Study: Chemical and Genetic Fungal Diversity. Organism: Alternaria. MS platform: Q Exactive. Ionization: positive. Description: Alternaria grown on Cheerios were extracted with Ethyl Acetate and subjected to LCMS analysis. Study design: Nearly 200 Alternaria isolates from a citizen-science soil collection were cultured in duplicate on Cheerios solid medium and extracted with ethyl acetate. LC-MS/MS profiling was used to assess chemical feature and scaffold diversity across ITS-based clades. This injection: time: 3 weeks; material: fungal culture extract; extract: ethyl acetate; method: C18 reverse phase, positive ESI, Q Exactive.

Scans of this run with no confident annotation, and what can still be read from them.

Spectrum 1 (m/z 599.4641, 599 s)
599.4626 1.00 C36H64NaO5+ precursor
321.2396 0.26 C18H34NaO3+
319.2237 0.12 C18H32NaO3+
81.0699 0.07 C6H9+
95.0856 0.07 C7H11+
320.2578 0.05
67.0543 0.05 C5H7+
306.2784 0.04
109.1008 0.04 C8H13+
224.1281 0.04
Which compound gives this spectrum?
Ion formula probably C36H64NaO5+.

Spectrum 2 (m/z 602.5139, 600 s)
306.2788 1.00 C20H36NO+
62.0602 0.37 C2H8NO+
322.2737 0.15 C20H36NO2+
307.2829 0.11
324.2893 0.08 C20H38NO2+
81.0699 0.06 C6H9+
95.0855 0.06 C7H11+
67.0543 0.04
109.1012 0.03
69.0700 0.03
Which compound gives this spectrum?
Ion formula probably C38H68NO4+.

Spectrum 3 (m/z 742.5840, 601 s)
262.2528 1.00 C18H32N+
544.5085 0.18 C36H66NO2+
306.2789 0.15 C20H36NO+
601.5186 0.12 C39H69O4+
263.2570 0.11
562.5187 0.10 C36H68NO3+
95.0855 0.10 C7H11+
81.0699 0.09 C6H9+
280.2633 0.09 C18H34NO+
250.2529 0.08 C17H32N+
Annotation?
Probably HexCer 36:2;O3, C42H79NO9, as [M+H]+. A better scan would help confirm this.
